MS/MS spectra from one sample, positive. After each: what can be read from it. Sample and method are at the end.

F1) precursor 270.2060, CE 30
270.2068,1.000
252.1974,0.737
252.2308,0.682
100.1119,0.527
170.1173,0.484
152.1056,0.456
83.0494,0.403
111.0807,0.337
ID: Ion formula C15H28NO3+; adduct and structure open. Another ion of the same compound would help confirm this. The spectrum may be mixed. RT 54 s.

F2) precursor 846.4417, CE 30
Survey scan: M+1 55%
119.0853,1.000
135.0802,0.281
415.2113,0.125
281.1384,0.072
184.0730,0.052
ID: Ion formula probably C48H64NO12+. Another ion of the same compound would help confirm this. Confidence 0.70. RT 54 s.
Peaks: 415.2113: C24H31O6+; 281.1384: C15H21O5+; 135.0802: C9H11O+; 119.0853: C9H11+

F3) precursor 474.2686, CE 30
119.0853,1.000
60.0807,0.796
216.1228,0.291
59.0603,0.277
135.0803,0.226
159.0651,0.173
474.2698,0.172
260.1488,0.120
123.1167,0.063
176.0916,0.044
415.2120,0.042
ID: Fragments with one fitting formula: 159.0651 C7H11O4+, 135.0803 C9H11O+, 123.1167 C9H15+, 119.0853 C9H11+, 60.0807 C3H10N+, 59.0603 C2H7N2+. Formula candidates: C23H40NO9+ (86% of fragment height); C22H37N5NaO5+ (94% of fragment height). The spectrum may be mixed. RT 54 s.

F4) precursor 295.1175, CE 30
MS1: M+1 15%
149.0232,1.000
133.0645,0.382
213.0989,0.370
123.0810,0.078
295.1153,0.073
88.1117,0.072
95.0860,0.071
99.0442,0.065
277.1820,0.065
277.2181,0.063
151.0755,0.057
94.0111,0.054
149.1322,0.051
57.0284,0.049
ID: Ion formula probably C15H19O6+. This scan alone may not settle the call. Confidence 0.81. RT 54 s.
Peaks: 295.1153: C15H19O6+ (precursor); 151.0755: C9H11O2+; 149.1322: C11H17+; 149.0232: C8H5O3+; 133.0645: C9H9O+; 123.0810: C8H11O+; 99.0442: C5H7O2+; 95.0860: C7H11+

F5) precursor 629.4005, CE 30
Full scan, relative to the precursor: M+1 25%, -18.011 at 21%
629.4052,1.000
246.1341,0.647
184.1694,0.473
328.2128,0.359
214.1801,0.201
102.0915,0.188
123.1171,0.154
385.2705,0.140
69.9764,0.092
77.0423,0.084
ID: Fragments with one fitting formula: 123.1171 C9H15+, 102.0915 C5H12NO+. RT 54 s.

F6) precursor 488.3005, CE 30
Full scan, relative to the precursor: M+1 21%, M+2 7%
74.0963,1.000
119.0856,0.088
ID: Ion formula probably C28H42NO6+. This scan alone may not settle the call. Confidence 0.83. RT 55 s.
Peaks: 119.0856: C9H11+; 74.0963: C4H12N+

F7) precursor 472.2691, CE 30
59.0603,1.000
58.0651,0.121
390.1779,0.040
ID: Fragments with one fitting formula: 59.0603 C2H7N2+, 58.0651 C3H8N+. RT 55 s.

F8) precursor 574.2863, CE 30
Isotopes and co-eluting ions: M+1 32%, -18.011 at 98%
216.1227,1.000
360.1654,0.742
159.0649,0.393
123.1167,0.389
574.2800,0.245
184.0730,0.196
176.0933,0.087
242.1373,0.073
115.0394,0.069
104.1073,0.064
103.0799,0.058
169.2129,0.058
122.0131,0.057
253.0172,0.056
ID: Ion formula probably C27H44NO12+. This scan alone may not settle the call. Confidence 0.76. RT 55 s.
Peaks: 574.2800: C27H44NO12+ (precursor); 360.1654: C16H26NO8+; 242.1373: C12H20NO4+; 216.1227: C10H18NO4+; 184.0730: C9H12O4+•; 159.0649: C7H11O4+; 123.1167: C9H15+; 115.0394: C5H7O3+; 104.1073: C5H14NO+

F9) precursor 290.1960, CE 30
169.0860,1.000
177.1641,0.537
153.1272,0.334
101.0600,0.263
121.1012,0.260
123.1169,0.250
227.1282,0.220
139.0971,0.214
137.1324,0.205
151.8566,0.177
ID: Ion C14H28NO5+, likely [M+NH4]+ of C14H24O5; structure open. This scan alone may not settle the call. Confidence 0.72. The spectrum may be mixed. RT 55 s.
Peaks: 227.1282: C12H19O4+ (loss of C2H9NO); 177.1641: C13H21+; 153.1272: C10H17O+; 137.1324: C10H17+; 123.1169: C9H15+; 121.1012: C9H13+; 101.0600: C5H9O2+

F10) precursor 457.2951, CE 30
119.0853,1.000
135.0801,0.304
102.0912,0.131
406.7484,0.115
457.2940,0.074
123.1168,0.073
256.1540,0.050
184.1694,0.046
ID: Fragments with one fitting formula: 135.0801 C9H11O+, 123.1168 C9H15+, 119.0853 C9H11+, 102.0912 C5H12NO+. The spectrum may be mixed. RT 55 s.

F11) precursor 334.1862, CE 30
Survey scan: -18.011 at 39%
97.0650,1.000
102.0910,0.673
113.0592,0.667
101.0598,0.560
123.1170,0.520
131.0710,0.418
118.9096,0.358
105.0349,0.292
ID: Ion formula C15H28NO7+; adduct and structure open. This scan alone may not settle the call. Confidence 0.95. RT 55 s.
Peaks: 131.0710: C6H11O3+; 123.1170: C9H15+; 113.0592: C6H9O2+; 101.0598: C5H9O2+; 97.0650: C6H9O+

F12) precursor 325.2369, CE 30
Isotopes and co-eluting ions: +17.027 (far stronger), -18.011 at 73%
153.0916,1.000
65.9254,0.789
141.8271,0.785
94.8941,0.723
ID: Ion formula probably C19H33O4+. This scan alone may not settle the call. Much of the strong signal is not assigned to this ion. RT 55 s.

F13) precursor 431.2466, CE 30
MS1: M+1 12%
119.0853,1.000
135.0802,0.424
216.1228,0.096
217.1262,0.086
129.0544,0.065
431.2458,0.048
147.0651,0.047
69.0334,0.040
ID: Ion formula C21H36NO8+; adduct and structure open. What was isolated is the M+1 isotope of that ion. Confidence 0.97. RT 56 s.

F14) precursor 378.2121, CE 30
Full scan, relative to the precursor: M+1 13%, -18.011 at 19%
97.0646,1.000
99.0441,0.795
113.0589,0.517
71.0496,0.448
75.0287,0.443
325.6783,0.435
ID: Ion C17H32NO8+, likely [M+NH4]+ of C17H28O8; structure open. This scan alone may not settle the call. Confidence 0.86. RT 56 s.
Peaks: 113.0589: C6H9O2+; 99.0441: C5H7O2+; 97.0646: C6H9O+; 71.0496: C4H7O+
Ranked candidates for C17H28O8 [M+NH4]+: C(OCC(COCC1CO1)(COCC1CO1)COCC1CO1)C1CO1 (0.34); CCC(=O)OCC(COC(=O)CC)(COC(=O)CC)COC(=O)CC (0.05); none of these (0.61)

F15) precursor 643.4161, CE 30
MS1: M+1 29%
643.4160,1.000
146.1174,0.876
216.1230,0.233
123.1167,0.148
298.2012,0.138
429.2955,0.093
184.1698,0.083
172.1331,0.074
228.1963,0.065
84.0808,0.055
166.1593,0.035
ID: Ion formula probably C33H59N2O10+. Confidence 0.55. RT 56 s.
Peaks: 643.4160: C33H59N2O10+ (precursor); 429.2955: C22H41N2O6+; 298.2012: C16H28NO4+; 228.1963: C13H26NO2+; 216.1230: C10H18NO4+; 184.1698: C11H22NO+; 172.1331: C9H18NO2+; 166.1593: C11H20N+; 146.1174: C7H16NO2+; 123.1167: C9H15+; 84.0808: C5H10N+

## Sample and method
Species: Caenorhabditis elegans
Acquired on: Thermo Orbitrap ID-X Tribrid
Study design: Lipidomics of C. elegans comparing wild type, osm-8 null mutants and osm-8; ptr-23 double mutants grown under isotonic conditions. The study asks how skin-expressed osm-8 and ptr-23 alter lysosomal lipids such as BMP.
Medium: NGM plates with OP50, 51 mM NaCl
Material: whole worms (day 1 adults)
Method: positive mode lipidomics, C18
Genotype: osm-8(dr170) mutant
Time: day 1 adult
Dataset: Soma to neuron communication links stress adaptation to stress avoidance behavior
